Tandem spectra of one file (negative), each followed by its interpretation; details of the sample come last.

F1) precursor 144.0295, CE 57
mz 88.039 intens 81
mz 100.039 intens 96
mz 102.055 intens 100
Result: Ion C5H6NO4-, likely [M-H]- of C5H7NO4; structure open. A better scan would help confirm this. Confidence 0.77. The spectrum may be mixed. Eluted at 53 s.
Assigned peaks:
  100.039 C4H6NO2- (CO2 lost)
  88.039 C3H6NO2- (C2O2 lost)
Candidates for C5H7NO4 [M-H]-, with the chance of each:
  4-oxoglutaramic acid, NC(=O)C(=O)CCC(=O)O, p=0.05
  2-formamido-3-oxobutanoic acid, CC(=O)C(NC=O)C(=O)O, p=0.04
  CNC1C(=O)OC1C(=O)O (in silico), p=0.03
  other, p=0.88

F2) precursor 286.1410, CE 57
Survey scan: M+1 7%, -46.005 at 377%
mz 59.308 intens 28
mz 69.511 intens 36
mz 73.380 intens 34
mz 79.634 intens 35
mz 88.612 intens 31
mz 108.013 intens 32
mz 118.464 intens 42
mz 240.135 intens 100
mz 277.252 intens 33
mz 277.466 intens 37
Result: The ion is C12H20N3O5-. Another ion of the same compound would help confirm this. Much of the strong signal is not assigned to this ion. Eluted at 54 s.

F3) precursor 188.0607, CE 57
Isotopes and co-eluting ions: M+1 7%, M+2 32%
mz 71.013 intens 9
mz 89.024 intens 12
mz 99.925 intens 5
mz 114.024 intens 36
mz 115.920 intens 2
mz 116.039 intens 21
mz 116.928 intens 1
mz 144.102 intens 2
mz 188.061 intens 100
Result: No confident formula. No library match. Eluted at 55 s.

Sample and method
Instrument: Thermo Q Exactive HF hybrid Orbitrap
Study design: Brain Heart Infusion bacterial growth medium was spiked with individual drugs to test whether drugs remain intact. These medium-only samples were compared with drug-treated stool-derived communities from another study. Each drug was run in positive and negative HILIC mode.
Treatment: Venlafaxinehydrochloride
Medium: Brain Heart Infusion
Material: bacterial growth medium
Dose: 20 µM
Run type: medium control
Data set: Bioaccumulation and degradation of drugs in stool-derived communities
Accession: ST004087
